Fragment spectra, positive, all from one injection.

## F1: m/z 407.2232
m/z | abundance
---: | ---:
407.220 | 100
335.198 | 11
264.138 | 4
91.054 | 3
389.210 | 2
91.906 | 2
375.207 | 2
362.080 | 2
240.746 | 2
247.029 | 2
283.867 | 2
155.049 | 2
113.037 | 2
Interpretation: Fragments with one fitting formula: 91.054 C7H7+. RT = 4.7 min

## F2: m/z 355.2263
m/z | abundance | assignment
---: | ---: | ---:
137.096 | 100 | C9H13O+
133.065 | 75 | C9H9O+
159.081 | 69 | C11H11O+
215.143 | 47 | C15H19O+
109.101 | 46 | C8H13+
95.086 | 40 | C7H11+
121.101 | 36 | 
105.070 | 32 | C8H9+
323.202 | 28 | 
139.112 | 28 | C9H15O+
185.096 | 27 | C13H13O+
121.065 | 26 | C8H9O+
171.117 | 26 | C13H15+
173.132 | 26 | C13H17+
203.143 | 25 | C14H19O+
187.111 | 24 | C13H15O+
119.086 | 23 | C9H11+
145.065 | 21 | C10H9O+
Interpretation: Tentative composition C23H31O3+. Confidence 0.70. RT = 6.1 min

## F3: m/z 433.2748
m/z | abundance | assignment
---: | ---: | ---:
133.065 | 100 | C9H9O+
109.065 | 39 | C7H9O+
203.143 | 33 | C14H19O+
157.102 | 24 | C12H13+
161.097 | 21 | C11H13O+
173.096 | 19 | C12H13O+
143.086 | 18 | C11H11+
107.086 | 18 | C8H11+
135.080 | 17 | C9H11O+
95.086 | 16 | C7H11+
119.086 | 15 | C9H11+
199.112 | 14 | C14H15O+
185.096 | 14 | C13H13O+
137.096 | 13 | C9H13O+
147.081 | 13 | C10H11O+
147.117 | 13 | C11H15+
185.133 | 12 | C14H17+
145.101 | 11 | C11H13+
Interpretation: Likely formula C29H36O3 ([M+H]+, ion C29H37O3+). Confidence 0.78. RT = 5.8 min

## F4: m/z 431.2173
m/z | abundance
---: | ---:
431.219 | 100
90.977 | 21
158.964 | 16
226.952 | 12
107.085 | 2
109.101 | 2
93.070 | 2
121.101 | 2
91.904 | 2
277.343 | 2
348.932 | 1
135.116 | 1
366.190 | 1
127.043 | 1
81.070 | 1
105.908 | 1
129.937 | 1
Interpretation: Fragments with one fitting formula: 109.101 C8H13+, 107.085 C8H11+, 93.070 C7H9+, 81.070 C6H9+. RT = 6.1 min

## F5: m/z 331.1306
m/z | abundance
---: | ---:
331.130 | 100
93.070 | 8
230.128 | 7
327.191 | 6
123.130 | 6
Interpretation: Composition C20H20NaO3+; not identified further. This ion alone may not settle the call. RT = 4.9 min

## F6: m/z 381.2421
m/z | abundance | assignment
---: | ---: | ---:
133.065 | 100 | C9H9O+
203.143 | 42 | C14H19O+
121.101 | 11 | 
95.086 | 10 | C7H11+
139.112 | 9 | C9H15O+
119.085 | 8 | C9H11+
185.133 | 7 | C14H17+
145.101 | 7 | C11H13+
157.101 | 6 | C12H13+
109.101 | 6 | C8H13+
81.070 | 6 | C6H9+
137.096 | 6 | C9H13O+
97.065 | 5 | C6H9O+
131.086 | 5 | C10H11+
197.132 | 4 | C15H17+
93.070 | 4 | C7H9+
Interpretation: Likely formula C25H32O3 ([M+H]+, ion C25H33O3+). Class: Prenol lipids. Confidence 0.76. RT = 6.5 min.
Ranked candidates for C25H32O3 [M+H]+: 0.13 CC(C=CC=C(C)C=CC1=C(C)C(=O)CCC1(C)C)=CC=CC=C(C)C(=O)O (in silico); 0.07 12'-Apoastaxanthinal, CC(C=O)=CC=CC=C(C)C=CC=C(C)C=CC1=C(C)C(=O)C(O)CC1(C)C; 0.80 something else

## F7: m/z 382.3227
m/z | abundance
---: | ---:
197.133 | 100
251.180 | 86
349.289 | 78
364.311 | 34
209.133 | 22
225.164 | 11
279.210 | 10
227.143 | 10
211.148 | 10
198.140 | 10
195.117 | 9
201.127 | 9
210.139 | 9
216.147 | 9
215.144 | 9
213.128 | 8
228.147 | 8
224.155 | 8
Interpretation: Unassigned. RT = 7.1 min

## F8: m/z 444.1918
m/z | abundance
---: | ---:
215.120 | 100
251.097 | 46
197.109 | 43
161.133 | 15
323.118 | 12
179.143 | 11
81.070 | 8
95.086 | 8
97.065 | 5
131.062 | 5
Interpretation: Fragments with one fitting formula: 161.133 C12H17+, 97.065 C6H9O+, 95.086 C7H11+, 81.070 C6H9+. RT = 6.0 min

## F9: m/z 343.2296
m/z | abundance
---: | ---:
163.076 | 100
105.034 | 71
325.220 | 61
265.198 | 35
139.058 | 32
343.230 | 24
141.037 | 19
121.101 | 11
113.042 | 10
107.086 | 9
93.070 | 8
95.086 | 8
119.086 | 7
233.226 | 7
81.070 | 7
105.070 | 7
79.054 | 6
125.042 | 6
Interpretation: Neutral losses: H2O to 325.220. Fragments with one fitting formula: 119.086 C9H11+, 107.086 C8H11+, 105.070 C8H9+, 95.086 C7H11+, 93.070 C7H9+, 81.070 C6H9+, 79.054 C6H7+. Formula candidates: C19H35O3S+, score 0.45. RT = 5.3 min

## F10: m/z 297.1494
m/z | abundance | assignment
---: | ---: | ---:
151.076 | 100 | C9H11O2+
159.081 | 56 | C11H11O+
203.107 | 41 | C13H15O2+ loss of C6H6O
232.928 | 39 | 
133.065 | 34 | C9H9O+
250.939 | 34 | 
121.065 | 29 | C8H9O+
107.049 | 14 | C7H7O+
188.083 | 14 | C12H12O2+•
131.086 | 12 | C10H11+
177.091 | 11 | C11H13O2+
297.149 | 11 | precursor
204.934 | 10 | 
139.075 | 9 | C8H11O2+
84.960 | 8 | 
165.091 | 7 | C10H13O2+
222.944 | 6 | 
176.939 | 6 | 
Interpretation: Tentative composition C19H21O3+. Confidence 0.65. RT = 4.8 min

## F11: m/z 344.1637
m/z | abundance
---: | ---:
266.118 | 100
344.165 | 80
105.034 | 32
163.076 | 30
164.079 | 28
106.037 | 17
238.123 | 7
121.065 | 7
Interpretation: Fragments with one fitting formula: 121.065 C8H9O+. Formula candidates: C15H26N3O4S+, score 0.31. RT = 5.2 min

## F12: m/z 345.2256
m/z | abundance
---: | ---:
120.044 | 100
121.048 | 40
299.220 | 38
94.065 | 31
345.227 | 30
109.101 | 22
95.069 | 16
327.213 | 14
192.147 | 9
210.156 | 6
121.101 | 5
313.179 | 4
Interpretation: Likely formula C21H29NO3 ([M+H]+, ion C21H30NO3+). The selected precursor is its M+1 isotope peak. Confidence 0.78. RT = 5.7 min

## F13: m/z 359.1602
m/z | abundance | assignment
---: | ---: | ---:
299.139 | 100 | C17H19N2O3+ loss of C2H4O2
240.126 | 38 | C15H16N2O+•
359.160 | 33 | precursor
269.092 | 26 | C15H13N2O3+ loss of C4H10O2
284.115 | 19 | C16H16N2O3+•
256.121 | 10 | C15H16N2O2+•
281.127 | 10 | 
257.129 | 10 | C15H17N2O2+
271.144 | 8 | C16H19N2O2+ loss of C3H4O3
253.134 | 5 | C16H17N2O+
239.118 | 5 | C15H15N2O+
Interpretation: Likely formula C19H22N2O5 ([M+H]+, ion C19H23N2O5+). Confidence 0.79. RT = 5.4 min

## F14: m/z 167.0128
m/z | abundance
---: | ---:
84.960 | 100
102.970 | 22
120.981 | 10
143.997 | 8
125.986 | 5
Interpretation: Reads as inorganic or metal-containing ion. Confidence 0.80. RT = 6.1 min

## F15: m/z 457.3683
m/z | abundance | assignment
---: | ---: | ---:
191.180 | 100 | C14H23+
203.180 | 77 | C15H23+
189.164 | 24 | C14H21+
249.185 | 21 | C16H25O2+
95.086 | 21 | C7H11+
163.148 | 18 | C12H19+
121.101 | 16 | 
109.101 | 14 | C8H13+
439.358 | 14 | C30H47O2+ loss of H2O
119.086 | 11 | C9H11+
135.117 | 11 | C10H15+
133.101 | 10 | C10H13+
205.195 | 10 | C15H25+
217.196 | 9 | C16H25+
147.117 | 9 | C11H15+
175.148 | 8 | C13H19+
107.086 | 8 | C8H11+
161.133 | 7 | C12H17+
Interpretation: Tentatively Oleanolic acid, CC1(C)CCC2(C(=O)O)CCC3(C)C(=CCC4C5(C)CCC(O)C(C)(C)C5CCC43C)C2C1 or a related isomer (C30H48O3, [M+H]+). Class: Prenol lipids. Confidence 0.68. RT = 6.4 min.
Ranked candidates for C30H48O3 [M+H]+: 0.21 Oleanolic acid, CC1(C)CCC2(C(=O)O)CCC3(C)C(=CCC4C5(C)CCC(O)C(C)(C)C5CCC43C)C2C1; 0.12 Ursolic acid, CC1CCC2(C(=O)O)CCC3(C)C(=CCC4C5(C)CCC(O)C(C)(C)C5CCC43C)C2C1C; 0.07 Katonic acid, CC1(C(=O)O)CCC2(C)CCC3(C)C(=CCC4C5(C)CCC(O)C(C)(C)C5CCC43C)C2C1; 0.05 Ursolic acid (Malol), CC1CC(C(=O)O)C2CCC3(C)C(=CCC4C5(C)CCC(O)C(C)(C)C5CCC43C)C2C1C; 0.05 Oleanolic Acid (Caryophyllin), CC1(C)CC(C(=O)O)C2CCC3(C)C(=CCC4C5(C)CCC(O)C(C)(C)C5CCC43C)C2C1; 0.50 something else

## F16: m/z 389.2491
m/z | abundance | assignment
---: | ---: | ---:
133.065 | 100 | C9H9O+
203.143 | 36 | C14H19O+
199.112 | 34 | C14H15O+
121.065 | 33 | C8H9O+
251.144 | 31 | C18H19O+
159.081 | 28 | C11H11O+
119.086 | 22 | C9H11+
137.097 | 22 | C9H13O+
147.117 | 19 | C11H15+
185.097 | 18 | C13H13O+
139.112 | 17 | C9H15O+
161.096 | 17 | C11H13O+
157.101 | 17 | C12H13+
225.127 | 16 | C16H17O+
237.128 | 16 | C17H17O+
121.101 | 15 | 
371.237 | 15 | C27H31O+ loss of H2O
211.112 | 15 | C15H15O+
Interpretation: Tentative composition C27H33O2+. This ion alone may not settle the call. Confidence 0.55. RT = 6.0 min

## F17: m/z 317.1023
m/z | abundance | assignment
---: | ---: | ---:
285.076 | 100 | C16H13O5+ loss of CH4O
317.103 | 11 | precursor
257.081 | 9 | C15H13O4+ loss of C2H4O2
Interpretation: Tentative composition C17H17O6+. Confidence 0.88. RT = 4.8 min

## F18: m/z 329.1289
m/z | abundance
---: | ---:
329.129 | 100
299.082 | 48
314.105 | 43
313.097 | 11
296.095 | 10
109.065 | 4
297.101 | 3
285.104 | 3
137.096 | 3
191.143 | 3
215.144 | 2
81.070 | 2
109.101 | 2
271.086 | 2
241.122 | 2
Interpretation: Formula candidates: C21H17N2O2+, score 0.72. If right, neutral C21H16N2O2, [M+H]+. Under C21H17N2O2+: fragment formulas: 313.097 C20H13N2O2+, 299.082 C19H11N2O2+, 271.086 C18H11N2O+, 109.065 C7H9O+, 81.070 C6H9+. RT = 4.2 min

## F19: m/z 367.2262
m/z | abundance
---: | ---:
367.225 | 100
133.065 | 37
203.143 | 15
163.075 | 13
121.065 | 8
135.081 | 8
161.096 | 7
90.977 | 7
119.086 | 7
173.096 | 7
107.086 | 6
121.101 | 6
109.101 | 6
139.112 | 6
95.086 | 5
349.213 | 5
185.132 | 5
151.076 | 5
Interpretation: Formula candidates: C24H31O3+, score 0.70; C17H36O6P+, score 0.21. Under C24H31O3+: assigned ions: 203.143 C14H19O+, 185.132 C14H17+, 173.096 C12H13O+, 163.075 C10H11O2+, 161.096 C11H13O+, 151.076 C9H11O2+, 139.112 C9H15O+, 135.081 C9H11O+, 133.065 C9H9O+, 121.065 C8H9O+, 119.086 C9H11+, 109.101 C8H13+, 107.086 C8H11+, 95.086 C7H11+. RT = 5.0 min

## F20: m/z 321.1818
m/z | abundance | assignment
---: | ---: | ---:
321.181 | 100 | precursor
175.148 | 17 | C13H19+
121.101 | 11 | 
119.086 | 9 | C9H11+
85.065 | 9 | C5H9O+
109.102 | 8 | C8H13+
173.132 | 8 | C13H17+
159.118 | 7 | C12H15+
135.116 | 7 | C10H15+
267.212 | 6 | 
285.220 | 6 | 
133.101 | 6 | C10H13+
107.085 | 6 | C8H11+
93.070 | 6 | C7H9+
95.085 | 5 | C7H11+
147.117 | 5 | C11H15+
227.180 | 5 | C17H23+ loss of C3H3NaO2
147.007 | 5 | 
Interpretation: Tentative composition C20H26NaO2+. This ion alone may not settle the call. Confidence 0.58. RT = 4.9 min

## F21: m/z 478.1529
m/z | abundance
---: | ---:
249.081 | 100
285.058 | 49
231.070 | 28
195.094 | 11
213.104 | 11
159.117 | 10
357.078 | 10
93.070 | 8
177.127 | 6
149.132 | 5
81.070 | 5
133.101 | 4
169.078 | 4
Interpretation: Fragments with one fitting formula: 159.117 C12H15+, 93.070 C7H9+. RT = 6.2 min

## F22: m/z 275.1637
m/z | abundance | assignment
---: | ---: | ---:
275.164 | 100 | precursor
137.096 | 57 | C9H13O+
132.081 | 52 | 
149.096 | 51 | C10H13O+
257.153 | 42 | C17H21O2+ loss of H2O
257.266 | 41 | 
229.160 | 40 | C16H21O+ loss of CH2O2
210.951 | 37 | 
173.096 | 37 | C12H13O+
155.082 | 35 | 
121.101 | 32 | 
91.054 | 32 | C7H7+
107.085 | 30 | C8H11+
201.092 | 30 | C13H13O2+ loss of C4H10O
135.080 | 27 | C9H11O+
88.076 | 26 | 
161.096 | 25 | C11H13O+
126.091 | 25 | 
Interpretation: Tentative composition C17H23O3+. Confidence 0.63. RT = 4.2 min

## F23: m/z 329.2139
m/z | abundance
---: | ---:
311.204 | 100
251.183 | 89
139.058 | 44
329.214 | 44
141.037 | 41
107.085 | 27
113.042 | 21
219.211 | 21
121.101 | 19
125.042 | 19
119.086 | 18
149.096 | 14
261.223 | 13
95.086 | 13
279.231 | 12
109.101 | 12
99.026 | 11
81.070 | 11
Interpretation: Neutral losses: H2O to 311.204. Fragments with one fitting formula: 119.086 C9H11+, 109.101 C8H13+, 107.085 C8H11+, 95.086 C7H11+, 81.070 C6H9+. Formula candidates: C18H33O3S+, score 0.42. RT = 4.9 min

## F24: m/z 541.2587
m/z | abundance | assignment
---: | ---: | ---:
271.133 | 100 | C17H19O3+
301.143 | 55 | C18H21O4+
147.081 | 15 | C10H11O+
121.065 | 12 | C8H9O+
177.091 | 12 | C11H13O2+
135.080 | 7 | C9H11O+
91.054 | 6 | C7H7+
239.108 | 5 | C16H15O2+
151.076 | 5 | C9H11O2+
111.044 | 4 | C6H7O2+
295.133 | 4 | C19H19O3+
Interpretation: Tentative composition C34H37O6+. Confidence 0.57. RT = 6.3 min

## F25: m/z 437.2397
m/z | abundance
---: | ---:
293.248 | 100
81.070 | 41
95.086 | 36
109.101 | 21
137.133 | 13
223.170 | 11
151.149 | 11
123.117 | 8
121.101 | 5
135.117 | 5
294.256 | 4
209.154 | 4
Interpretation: Fragments with one fitting formula: 151.149 C11H19+, 137.133 C10H17+, 123.117 C9H15+, 109.101 C8H13+, 95.086 C7H11+, 81.070 C6H9+. Formula candidates: C20H37O10+, score 0.39; C21H33N4O6+, score 0.11. RT = 4.3 min

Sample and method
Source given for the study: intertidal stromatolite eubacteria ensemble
Instrument: Q Exactive
Preparation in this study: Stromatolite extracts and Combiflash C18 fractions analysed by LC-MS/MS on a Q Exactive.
Setting: intertidal pool
Title: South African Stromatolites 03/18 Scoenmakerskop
